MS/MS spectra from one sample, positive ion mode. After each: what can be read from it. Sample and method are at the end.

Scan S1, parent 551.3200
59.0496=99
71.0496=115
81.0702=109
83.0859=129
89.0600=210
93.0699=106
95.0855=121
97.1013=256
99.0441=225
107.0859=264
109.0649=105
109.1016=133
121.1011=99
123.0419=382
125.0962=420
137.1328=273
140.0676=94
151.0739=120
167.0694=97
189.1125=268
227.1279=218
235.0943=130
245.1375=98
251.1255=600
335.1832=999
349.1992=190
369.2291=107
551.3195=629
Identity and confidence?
Ion C30H47O9+, likely [M+H-H2O]+ of C30H48O10; structure open. This scan alone may not settle the call. It comes off at 258 s.
Peak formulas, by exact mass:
- 59.0496 = C3H7O+
- 71.0496 = C4H7O+
- 81.0702 = C6H9+
- 83.0859 = C6H11+
- 89.0600 = C4H9O2+
- 93.0699 = C7H9+
- 95.0855 = C7H11+
- 97.1013 = C7H13+
- 99.0441 = C5H7O2+
- 107.0859 = C8H11+
- 109.0649 = C7H9O+
- 109.1016 = C8H13+
- 121.1011 = C9H13+
- 125.0962 = C8H13O+
- 137.1328 = C10H17+
- 189.1125 = C9H17O4+
- 227.1279 = C12H19O4+
- 245.1375 = C12H21O5+
- 369.2291 = C20H33O6+
- 551.3195 = C30H47O9+ precursor

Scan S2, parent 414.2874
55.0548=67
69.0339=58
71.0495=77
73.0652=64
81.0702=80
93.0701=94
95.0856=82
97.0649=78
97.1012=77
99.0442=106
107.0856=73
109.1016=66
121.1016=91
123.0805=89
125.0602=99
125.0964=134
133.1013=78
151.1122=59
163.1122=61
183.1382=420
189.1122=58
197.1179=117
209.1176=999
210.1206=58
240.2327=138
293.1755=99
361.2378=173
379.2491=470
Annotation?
Ion formula probably C22H40NO6+. This scan alone may not settle the call. It comes off at 255 s.
Peak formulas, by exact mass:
- 55.0548 = C4H7+
- 69.0339 = C4H5O+
- 71.0495 = C4H7O+
- 73.0652 = C4H9O+
- 81.0702 = C6H9+
- 93.0701 = C7H9+
- 95.0856 = C7H11+
- 97.0649 = C6H9O+
- 97.1012 = C7H13+
- 99.0442 = C5H7O2+
- 107.0856 = C8H11+
- 109.1016 = C8H13+
- 121.1016 = C9H13+
- 123.0805 = C8H11O+
- 125.0602 = C7H9O2+
- 125.0964 = C8H13O+
- 133.1013 = C10H13+
- 151.1122 = C10H15O+
- 163.1122 = C11H15O+
- 183.1382 = C11H19O2+
- 189.1122 = C9H17O4+
- 197.1179 = C11H17O3+
- 209.1176 = C12H17O3+
- 240.2327 = C15H30NO+
- 361.2378 = C22H33O4+ (loss of 2 H2O + NH3)
- 379.2491 = C22H35O5+ (loss of H2O + NH3)

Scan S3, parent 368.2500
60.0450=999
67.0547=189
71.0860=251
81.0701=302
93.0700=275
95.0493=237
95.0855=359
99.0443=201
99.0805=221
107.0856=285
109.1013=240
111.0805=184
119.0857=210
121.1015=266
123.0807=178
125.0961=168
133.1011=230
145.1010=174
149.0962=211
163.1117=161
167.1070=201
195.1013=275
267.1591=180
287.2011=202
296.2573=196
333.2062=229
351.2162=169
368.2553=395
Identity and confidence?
Low-mass fragments fit 145.1010 C11H13+, 133.1011 C10H13+, 123.0807 C8H11O+, 121.1015 C9H13+, 119.0857 C9H11+, 109.1013 C8H13+, 107.0856 C8H11+, 99.0443 C5H7O2+, 95.0855 C7H11+, 95.0493 C6H7O+, 93.0700 C7H9+, 81.0701 C6H9+, 71.0860 C5H11+, 67.0547 C5H7+, 60.0450 C2H6NO+. It comes off at 259 s.

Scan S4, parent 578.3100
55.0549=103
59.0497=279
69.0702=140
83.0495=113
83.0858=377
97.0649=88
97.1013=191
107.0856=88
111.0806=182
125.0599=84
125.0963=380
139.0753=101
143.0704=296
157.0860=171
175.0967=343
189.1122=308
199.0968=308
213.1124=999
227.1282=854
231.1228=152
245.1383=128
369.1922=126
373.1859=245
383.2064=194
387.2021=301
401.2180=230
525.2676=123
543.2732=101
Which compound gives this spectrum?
Mass differences fit H2O + NH3 to 543.2732. Low-mass fragments fit 125.0963 C8H13O+, 107.0856 C8H11+, 97.1013 C7H13+, 83.0858 C6H11+, 83.0495 C5H7O+, 69.0702 C5H9+, 59.0497 C3H7O+, 55.0549 C4H7+. Candidate ion formulas, none certain: C27H49NO10P+ (100% of fragment height). It comes off at 262 s.

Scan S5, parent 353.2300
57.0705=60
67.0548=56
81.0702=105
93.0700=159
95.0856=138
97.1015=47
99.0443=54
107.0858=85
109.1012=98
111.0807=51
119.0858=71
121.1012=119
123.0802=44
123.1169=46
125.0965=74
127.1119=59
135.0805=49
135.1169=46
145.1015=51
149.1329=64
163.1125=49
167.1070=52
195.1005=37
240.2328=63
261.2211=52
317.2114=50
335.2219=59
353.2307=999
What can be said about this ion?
Ion C20H33O5+, likely [M+H]+ of C20H32O5; structure open. This scan alone may not settle the call. It comes off at 254 s.
Peak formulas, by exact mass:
- 57.0705 = C4H9+
- 67.0548 = C5H7+
- 81.0702 = C6H9+
- 93.0700 = C7H9+
- 95.0856 = C7H11+
- 97.1015 = C7H13+
- 99.0443 = C5H7O2+
- 107.0858 = C8H11+
- 109.1012 = C8H13+
- 111.0807 = C7H11O+
- 119.0858 = C9H11+
- 121.1012 = C9H13+
- 123.0802 = C8H11O+
- 123.1169 = C9H15+
- 125.0965 = C8H13O+
- 127.1119 = C8H15O+
- 135.0805 = C9H11O+
- 135.1169 = C10H15+
- 145.1015 = C11H13+
- 149.1329 = C11H17+
- 163.1125 = C11H15O+
- 167.1070 = C10H15O2+
- 261.2211 = C18H29O+ (loss of C2H4O4)
- 317.2114 = C20H29O3+ (loss of 2 H2O)
- 335.2219 = C20H31O4+ (loss of H2O)
- 353.2307 = C20H33O5+ precursor

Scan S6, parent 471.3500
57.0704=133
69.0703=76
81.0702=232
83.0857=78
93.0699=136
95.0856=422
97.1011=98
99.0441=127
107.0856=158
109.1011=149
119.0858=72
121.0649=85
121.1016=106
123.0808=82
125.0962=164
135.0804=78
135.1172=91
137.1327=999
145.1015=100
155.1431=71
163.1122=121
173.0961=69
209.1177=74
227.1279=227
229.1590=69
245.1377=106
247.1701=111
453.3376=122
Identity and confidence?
Low-mass fragments fit 163.1122 C11H15O+, 145.1015 C11H13+, 137.1327 C10H17+, 135.1172 C10H15+, 123.0808 C8H11O+, 121.1016 C9H13+, 119.0858 C9H11+, 109.1011 C8H13+, 107.0856 C8H11+, 97.1011 C7H13+, 95.0856 C7H11+, 93.0699 C7H9+, 83.0857 C6H11+, 81.0702 C6H9+, 69.0703 C5H9+, 57.0704 C4H9+. It comes off at 259 s.

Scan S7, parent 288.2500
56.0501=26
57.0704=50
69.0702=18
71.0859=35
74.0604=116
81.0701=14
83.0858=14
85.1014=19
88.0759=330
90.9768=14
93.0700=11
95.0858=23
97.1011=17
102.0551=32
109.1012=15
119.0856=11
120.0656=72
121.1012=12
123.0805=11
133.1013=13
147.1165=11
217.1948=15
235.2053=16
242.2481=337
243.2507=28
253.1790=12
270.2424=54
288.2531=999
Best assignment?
Low-mass fragments fit 88.0759 C4H10NO+, 85.1014 C6H13+, 74.0604 C3H8NO+, 71.0859 C5H11+, 69.0702 C5H9+, 57.0704 C4H9+, 56.0501 C3H6N+. It comes off at 261 s.

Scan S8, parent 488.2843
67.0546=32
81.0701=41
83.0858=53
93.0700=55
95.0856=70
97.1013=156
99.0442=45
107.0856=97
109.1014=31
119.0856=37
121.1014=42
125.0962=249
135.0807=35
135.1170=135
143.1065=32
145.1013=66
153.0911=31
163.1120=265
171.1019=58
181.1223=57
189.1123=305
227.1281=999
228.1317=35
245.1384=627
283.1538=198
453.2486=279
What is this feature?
Ion formula probably C24H42NO9+. This ion alone may not settle the call. It comes off at 261 s.
Peak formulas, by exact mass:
- 81.0701 = C6H9+
- 83.0858 = C6H11+
- 93.0700 = C7H9+
- 95.0856 = C7H11+
- 97.1013 = C7H13+
- 99.0442 = C5H7O2+
- 107.0856 = C8H11+
- 121.1014 = C9H13+
- 125.0962 = C8H13O+
- 135.1170 = C10H15+
- 145.1013 = C11H13+
- 163.1120 = C11H15O+
- 171.1019 = C9H15O3+
- 181.1223 = C11H17O2+
- 189.1123 = C9H17O4+
- 227.1281 = C12H19O4+
- 245.1384 = C12H21O5+
- 283.1538 = C15H23O5+
- 453.2486 = C24H37O8+ (loss of H2O + NH3)

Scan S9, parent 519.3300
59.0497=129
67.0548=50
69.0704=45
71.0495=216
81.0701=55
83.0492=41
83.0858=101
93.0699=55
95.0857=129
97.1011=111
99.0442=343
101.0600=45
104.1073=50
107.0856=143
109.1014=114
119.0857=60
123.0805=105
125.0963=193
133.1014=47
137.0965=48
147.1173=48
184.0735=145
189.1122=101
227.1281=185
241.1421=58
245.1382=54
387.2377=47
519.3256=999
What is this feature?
Low-mass fragments fit 147.1173 C11H15+, 137.0965 C9H13O+, 133.1014 C10H13+, 125.0963 C8H13O+, 119.0857 C9H11+, 109.1014 C8H13+, 107.0856 C8H11+, 104.1073 C5H14NO+, 101.0600 C5H9O2+, 99.0442 C5H7O2+, 97.1011 C7H13+, 95.0857 C7H11+, 93.0699 C7H9+, 83.0858 C6H11+, 81.0701 C6H9+, 71.0495 C4H7O+, 69.0704 C5H9+, 67.0548 C5H7+, 59.0497 C3H7O+. It comes off at 260 s.

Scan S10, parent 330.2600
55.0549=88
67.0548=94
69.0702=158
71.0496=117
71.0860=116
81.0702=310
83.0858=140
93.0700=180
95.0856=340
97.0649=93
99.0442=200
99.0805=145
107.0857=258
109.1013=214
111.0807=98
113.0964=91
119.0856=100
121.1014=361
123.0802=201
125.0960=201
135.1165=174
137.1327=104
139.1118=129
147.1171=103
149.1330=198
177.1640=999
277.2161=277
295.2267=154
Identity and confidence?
Low-mass fragments fit 121.1014 C9H13+, 119.0856 C9H11+, 113.0964 C7H13O+, 111.0807 C7H11O+, 109.1013 C8H13+, 107.0857 C8H11+, 99.0442 C5H7O2+, 95.0856 C7H11+, 93.0700 C7H9+, 83.0858 C6H11+, 81.0702 C6H9+, 71.0860 C5H11+, 71.0496 C4H7O+, 69.0702 C5H9+, 67.0548 C5H7+, 55.0549 C4H7+. It comes off at 258 s.

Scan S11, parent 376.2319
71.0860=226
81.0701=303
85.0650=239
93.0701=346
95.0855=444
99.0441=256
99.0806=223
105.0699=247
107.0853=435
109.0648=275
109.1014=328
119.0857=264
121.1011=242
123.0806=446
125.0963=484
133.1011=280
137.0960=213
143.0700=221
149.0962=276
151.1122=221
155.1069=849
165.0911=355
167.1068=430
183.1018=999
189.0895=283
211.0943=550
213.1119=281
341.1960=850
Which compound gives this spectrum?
Mass differences fit H2O + NH3 to 341.1960. Low-mass fragments fit 155.1069 C9H15O2+, 151.1122 C10H15O+, 133.1011 C10H13+, 125.0963 C8H13O+, 121.1011 C9H13+, 119.0857 C9H11+, 109.1014 C8H13+, 107.0853 C8H11+, 105.0699 C8H9+, 99.0806 C6H11O+, 95.0855 C7H11+, 93.0701 C7H9+, 85.0650 C5H9O+, 81.0701 C6H9+, 71.0860 C5H11+. Candidate ion formulas, none certain: C18H34NO7+ (90% of fragment height). It comes off at 261 s.

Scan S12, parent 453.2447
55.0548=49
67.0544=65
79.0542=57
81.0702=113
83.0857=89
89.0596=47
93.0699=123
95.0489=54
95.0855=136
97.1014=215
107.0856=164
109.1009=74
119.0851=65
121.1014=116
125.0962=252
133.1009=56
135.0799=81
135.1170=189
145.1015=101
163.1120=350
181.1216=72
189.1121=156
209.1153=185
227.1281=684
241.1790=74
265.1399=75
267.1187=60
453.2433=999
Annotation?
Possibly a dimer of the ion at 227.1281. Low-mass fragments fit 163.1120 C11H15O+, 145.1015 C11H13+, 135.1170 C10H15+, 133.1009 C10H13+, 121.1014 C9H13+, 119.0851 C9H11+, 109.1009 C8H13+, 107.0856 C8H11+, 97.1014 C7H13+, 95.0855 C7H11+, 93.0699 C7H9+, 89.0596 C4H9O2+, 83.0857 C6H11+, 81.0702 C6H9+, 79.0542 C6H7+, 67.0544 C5H7+, 55.0548 C4H7+. Candidate ion formulas, none certain: C19H37N2O10+ (94% of fragment height). It comes off at 262 s.

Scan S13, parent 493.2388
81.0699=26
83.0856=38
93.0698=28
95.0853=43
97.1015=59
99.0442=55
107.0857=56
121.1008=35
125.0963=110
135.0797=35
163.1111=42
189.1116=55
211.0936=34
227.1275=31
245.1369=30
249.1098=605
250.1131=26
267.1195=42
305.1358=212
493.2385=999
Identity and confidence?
Ion C24H38NaO9+, likely [M+Na]+ of C24H38O9; structure open. It comes off at 261 s.
Peak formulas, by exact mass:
- 81.0699 = C6H9+
- 83.0856 = C6H11+
- 93.0698 = C7H9+
- 95.0853 = C7H11+
- 97.1015 = C7H13+
- 99.0442 = C5H7O2+
- 107.0857 = C8H11+
- 121.1008 = C9H13+
- 125.0963 = C8H13O+
- 135.0797 = C9H11O+
- 163.1111 = C11H15O+
- 189.1116 = C9H17O4+
- 211.0936 = C9H16NaO4+
- 227.1275 = C12H19O4+
- 245.1369 = C10H22NaO5+
- 249.1098 = C12H18NaO4+
- 267.1195 = C12H20NaO5+
- 305.1358 = C15H22NaO5+
- 493.2385 = C24H38NaO9+ precursor

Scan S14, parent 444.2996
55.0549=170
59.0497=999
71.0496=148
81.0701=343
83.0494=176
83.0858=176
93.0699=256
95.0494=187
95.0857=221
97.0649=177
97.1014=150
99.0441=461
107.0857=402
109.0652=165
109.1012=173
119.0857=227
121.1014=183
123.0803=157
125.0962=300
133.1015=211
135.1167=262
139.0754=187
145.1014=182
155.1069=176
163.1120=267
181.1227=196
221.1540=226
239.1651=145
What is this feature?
Low-mass fragments fit 163.1120 C11H15O+, 155.1069 C9H15O2+, 145.1014 C11H13+, 135.1167 C10H15+, 133.1015 C10H13+, 121.1014 C9H13+, 119.0857 C9H11+, 109.1012 C8H13+, 109.0652 C7H9O+, 107.0857 C8H11+, 97.1014 C7H13+, 95.0857 C7H11+, 95.0494 C6H7O+, 93.0699 C7H9+, 83.0858 C6H11+, 83.0494 C5H7O+, 81.0701 C6H9+, 71.0496 C4H7O+, 59.0497 C3H7O+, 55.0549 C4H7+. It comes off at 260 s.

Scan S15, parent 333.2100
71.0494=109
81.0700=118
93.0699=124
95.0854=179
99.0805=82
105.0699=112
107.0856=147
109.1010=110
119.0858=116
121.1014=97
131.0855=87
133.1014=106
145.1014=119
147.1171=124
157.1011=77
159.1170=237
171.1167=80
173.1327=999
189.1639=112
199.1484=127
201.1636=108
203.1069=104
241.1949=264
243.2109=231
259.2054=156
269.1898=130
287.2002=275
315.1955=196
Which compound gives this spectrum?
Low-mass fragments fit 173.1327 C13H17+, 171.1167 C13H15+, 159.1170 C12H15+, 157.1011 C12H13+, 147.1171 C11H15+, 145.1014 C11H13+, 133.1014 C10H13+, 131.0855 C10H11+, 121.1014 C9H13+, 119.0858 C9H11+, 109.1010 C8H13+, 107.0856 C8H11+, 105.0699 C8H9+, 95.0854 C7H11+, 93.0699 C7H9+, 81.0700 C6H9+, 71.0494 C4H7O+. It comes off at 257 s.

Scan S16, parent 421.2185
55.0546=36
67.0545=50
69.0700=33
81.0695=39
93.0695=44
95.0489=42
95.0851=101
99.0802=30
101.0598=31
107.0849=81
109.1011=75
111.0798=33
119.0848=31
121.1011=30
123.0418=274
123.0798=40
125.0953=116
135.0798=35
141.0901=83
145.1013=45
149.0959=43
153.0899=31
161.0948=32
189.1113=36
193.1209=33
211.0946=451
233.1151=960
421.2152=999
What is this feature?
Low-mass fragments fit 109.1011 C8H13+, 107.0849 C8H11+, 95.0851 C7H11+, 67.0545 C5H7+. It comes off at 259 s.

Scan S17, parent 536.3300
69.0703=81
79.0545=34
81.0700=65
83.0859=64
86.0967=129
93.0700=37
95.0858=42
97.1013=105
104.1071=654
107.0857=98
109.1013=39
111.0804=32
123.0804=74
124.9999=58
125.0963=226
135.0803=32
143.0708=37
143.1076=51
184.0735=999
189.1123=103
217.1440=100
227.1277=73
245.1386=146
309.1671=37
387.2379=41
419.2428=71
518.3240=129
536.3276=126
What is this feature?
Low-mass fragments fit 143.1076 C8H15O2+, 125.0963 C8H13O+, 107.0857 C8H11+, 104.1071 C5H14NO+, 97.1013 C7H13+, 86.0967 C5H12N+, 83.0859 C6H11+, 81.0700 C6H9+, 69.0703 C5H9+. It comes off at 258 s.

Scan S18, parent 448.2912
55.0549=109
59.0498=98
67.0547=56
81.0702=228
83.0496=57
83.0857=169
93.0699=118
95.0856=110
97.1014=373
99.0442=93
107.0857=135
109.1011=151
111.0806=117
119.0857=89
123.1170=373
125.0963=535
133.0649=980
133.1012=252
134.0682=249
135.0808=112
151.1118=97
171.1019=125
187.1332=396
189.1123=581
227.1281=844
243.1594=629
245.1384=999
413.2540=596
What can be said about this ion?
Ion formula probably C22H42NO8+. It comes off at 262 s.
Peak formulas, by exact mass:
- 55.0549 = C4H7+
- 59.0498 = C3H7O+
- 67.0547 = C5H7+
- 81.0702 = C6H9+
- 83.0496 = C5H7O+
- 83.0857 = C6H11+
- 93.0699 = C7H9+
- 95.0856 = C7H11+
- 97.1014 = C7H13+
- 99.0442 = C5H7O2+
- 107.0857 = C8H11+
- 109.1011 = C8H13+
- 111.0806 = C7H11O+
- 119.0857 = C9H11+
- 123.1170 = C9H15+
- 125.0963 = C8H13O+
- 133.0649 = C9H9O+
- 133.1012 = C10H13+
- 135.0808 = C9H11O+
- 151.1118 = C10H15O+
- 171.1019 = C9H15O3+
- 187.1332 = C10H19O3+
- 189.1123 = C9H17O4+
- 227.1281 = C12H19O4+
- 243.1594 = C13H23O4+
- 245.1384 = C12H21O5+
- 413.2540 = C22H37O7+ (loss of H2O + NH3)

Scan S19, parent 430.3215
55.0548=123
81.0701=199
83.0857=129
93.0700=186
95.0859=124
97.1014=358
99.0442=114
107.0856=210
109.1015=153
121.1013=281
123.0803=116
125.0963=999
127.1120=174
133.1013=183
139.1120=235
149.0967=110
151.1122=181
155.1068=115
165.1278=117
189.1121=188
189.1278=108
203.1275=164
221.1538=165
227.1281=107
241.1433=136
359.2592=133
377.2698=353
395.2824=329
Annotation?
Low-mass fragments fit 165.1278 C11H17O+, 151.1122 C10H15O+, 149.0967 C10H13O+, 139.1120 C9H15O+, 133.1013 C10H13+, 127.1120 C8H15O+, 125.0963 C8H13O+, 121.1013 C9H13+, 109.1015 C8H13+, 107.0856 C8H11+, 97.1014 C7H13+, 95.0859 C7H11+, 93.0700 C7H9+, 83.0857 C6H11+, 81.0701 C6H9+, 55.0548 C4H7+. It comes off at 253 s.

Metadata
Organism or sample type: Homo sapiens
Instrument: Q Exactive
Extract: ethanol-water (9:1)
Material: arm skin
Clinical group: healthy
Method: C18 positive ESI, Q Exactive
Dataset: Amerindians UrbanizationGradient
Repository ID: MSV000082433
